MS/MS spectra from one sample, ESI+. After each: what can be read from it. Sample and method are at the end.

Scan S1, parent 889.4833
{"peak_list": {"70.066": [100, "C4H8N+"], "97.029": [25, "C5H5O2+"], "127.087": [13, "C6H11N2O+"], "136.076": [20, "C8H10NO+"], "147.044": [51, "C9H7O2+"], "155.082": [24, "C7H11N2O2+"], "217.134": [33, "C13H17N2O+"], "229.155": [80, "C11H21N2O3+"], "235.144": [16, "C13H19N2O2+"], "245.129": [12, "C14H17N2O2+"], "261.076": [13, "C14H13O5+"], "286.176": [16, "C13H24N3O4+"], "303.050": [68, "C15H11O7+"], "383.229": 34}}
Annotation: Tentative composition C46H65N8O10+. RT = 422 s

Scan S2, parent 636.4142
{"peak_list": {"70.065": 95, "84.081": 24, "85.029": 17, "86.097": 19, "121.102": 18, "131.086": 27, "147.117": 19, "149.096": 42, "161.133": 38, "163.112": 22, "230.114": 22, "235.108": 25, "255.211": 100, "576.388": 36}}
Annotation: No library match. No confident formula. Low-mass fragments fit 163.112 C11H15O+, 161.133 C12H17+, 149.096 C10H13O+, 147.117 C11H15+, 131.086 C10H11+, 121.102 C9H13+, 86.097 C5H12N+, 85.029 C4H5O2+, 84.081 C5H10N+, 70.065 C4H8N+. RT = 422 s

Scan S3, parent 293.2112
{"peak_list": {"67.055": [17, "C5H7+"], "69.070": [33, "C5H9+"], "81.034": [14, "C5H5O+"], "81.070": [27, "C6H9+"], "93.070": [15, "C7H9+"], "95.086": [19, "C7H11+"], "105.070": [21, "C8H9+"], "107.086": [22, "C8H11+"], "119.086": [14, "C9H11+"], "133.101": [17, "C10H13+"], "137.046": 93, "145.101": [14, "C11H13+"], "275.201": [47, "C18H27O2+"], "293.213": [100, "C18H29O3+ precursor"]}}
Annotation: The ion is C18H29O3+. Class: Fatty Acyls. RT = 423 s

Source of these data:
Source given for the study: 818|Bacteroides thetaiotaomicron
MS platform: Q Exactive
Time: 72 h
Method: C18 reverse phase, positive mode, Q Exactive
Medium: PSB
Treatment: Tomato extract
Extract: C18 SPE, methanol-water (1:1)
Study: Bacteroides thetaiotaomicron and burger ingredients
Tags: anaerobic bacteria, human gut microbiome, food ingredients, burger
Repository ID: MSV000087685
